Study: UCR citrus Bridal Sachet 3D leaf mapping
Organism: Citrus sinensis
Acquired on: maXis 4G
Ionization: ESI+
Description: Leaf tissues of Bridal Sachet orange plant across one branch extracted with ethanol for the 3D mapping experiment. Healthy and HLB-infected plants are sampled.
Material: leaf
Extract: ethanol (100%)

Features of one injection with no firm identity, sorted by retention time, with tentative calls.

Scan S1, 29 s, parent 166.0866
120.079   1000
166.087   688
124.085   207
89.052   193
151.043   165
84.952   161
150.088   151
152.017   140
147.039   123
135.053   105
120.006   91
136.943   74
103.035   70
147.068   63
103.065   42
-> Composition C9H12NO2+; not identified further.

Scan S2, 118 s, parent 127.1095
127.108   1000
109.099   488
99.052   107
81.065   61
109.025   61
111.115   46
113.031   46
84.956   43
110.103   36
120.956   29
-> Losses from the precursor: H2O to 109.099. Fragments with one fitting formula: 111.115 C8H15+.

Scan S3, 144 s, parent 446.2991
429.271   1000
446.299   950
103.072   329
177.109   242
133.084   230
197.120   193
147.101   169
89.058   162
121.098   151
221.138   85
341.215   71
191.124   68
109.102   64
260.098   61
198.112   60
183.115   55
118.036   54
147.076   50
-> Ion C19H44NO10+, likely [M+NH4]+ of C19H40O10; structure open. A better scan would help confirm this. (p = 0.88).
Peak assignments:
89.058 C4H9O2+
109.102 C8H13+
133.084 C6H13O3+
147.101 C7H15O3+
183.115 C14H15+
198.112 C10H16NO3+
221.138 C10H21O5+
260.098 C7H18NO9+
341.215 C15H33O8+
429.271 C19H41O10+ (NH3 lost)
446.299 C19H44NO10+ precursor
Chance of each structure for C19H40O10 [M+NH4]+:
nonaethylene glycol monomethyl ether, COCCOCCOCCOCCOCCOCCOCCOCCOCCO, p=42%
other, p=58%

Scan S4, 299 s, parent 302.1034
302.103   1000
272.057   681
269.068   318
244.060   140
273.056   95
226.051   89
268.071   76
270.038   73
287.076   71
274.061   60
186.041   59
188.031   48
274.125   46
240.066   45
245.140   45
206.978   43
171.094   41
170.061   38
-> Ion C16H16NO5+, likely [M+H]+ of C16H15NO5; structure open. Likely class: Quinolines and derivatives. (p = 0.89).
Peak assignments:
240.066 C14H10NO3+ (C2H6O2 lost)
244.060 C13H10NO4+ (C3H6O lost)
272.057 C14H10NO5+ (C2H6 lost)
302.103 C16H16NO5+ precursor
Chance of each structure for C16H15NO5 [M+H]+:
1,5-dihydroxy-2,3-dimethoxy-10-methyl-9-acridone, COc1cc2c(c(O)c1OC)c(=O)c1cccc(O)c1n2C, p=8%
Citrusinine I, COc1cc(O)c2c(=O)c3cccc(O)c3n(C)c2c1OC, p=7%
Citpressine I, COc1cc(O)c2c(=O)c3ccc(O)c(OC)c3n(C)c2c1, p=3%
other, p=82%

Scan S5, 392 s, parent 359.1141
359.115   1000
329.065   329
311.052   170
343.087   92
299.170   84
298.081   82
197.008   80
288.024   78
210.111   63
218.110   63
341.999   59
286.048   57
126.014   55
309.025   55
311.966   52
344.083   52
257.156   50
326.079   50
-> Ion C19H19O7+, likely [M+H]+ of C19H18O7; structure open.

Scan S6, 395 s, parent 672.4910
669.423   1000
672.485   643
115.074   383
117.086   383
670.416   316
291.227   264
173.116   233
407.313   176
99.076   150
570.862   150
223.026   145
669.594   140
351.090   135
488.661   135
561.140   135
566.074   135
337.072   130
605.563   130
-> No annotation.

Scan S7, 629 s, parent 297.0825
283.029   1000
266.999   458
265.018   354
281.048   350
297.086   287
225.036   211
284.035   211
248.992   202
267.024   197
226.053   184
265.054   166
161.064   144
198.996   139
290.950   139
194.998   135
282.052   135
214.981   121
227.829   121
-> Losses from the precursor: CH4O to 265.054.
